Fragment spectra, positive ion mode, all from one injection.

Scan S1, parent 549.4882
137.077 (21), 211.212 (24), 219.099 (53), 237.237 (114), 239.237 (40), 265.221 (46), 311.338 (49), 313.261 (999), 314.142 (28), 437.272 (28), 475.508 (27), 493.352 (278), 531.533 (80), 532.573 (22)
The ion is C35H65O4+. A better scan would help confirm this. Some main peaks are unassigned, so the spectrum may be mixed. RT 2867 s.

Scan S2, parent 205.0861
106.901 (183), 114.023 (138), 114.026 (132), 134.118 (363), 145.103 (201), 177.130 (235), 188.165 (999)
Losses from the precursor: C3H9NO2 to 114.023. RT 2869 s.

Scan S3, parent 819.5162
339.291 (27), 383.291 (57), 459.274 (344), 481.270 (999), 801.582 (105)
Tentative composition C44H77NaO10P+. A better scan would help confirm this. RT 2872 s.

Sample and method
Organism: Homo sapiens
Acquired on: LTQ Orbitrap Velos
Sample: material: primary human airway epithelial cells; method: lipidomics, positive mode, LC-MS/MS, LTQ Orbitrap Velos; time: 48 h; treatment: icMERS-CoV infection; extract: MPLEx chloroform/methanol, lipid phase
Data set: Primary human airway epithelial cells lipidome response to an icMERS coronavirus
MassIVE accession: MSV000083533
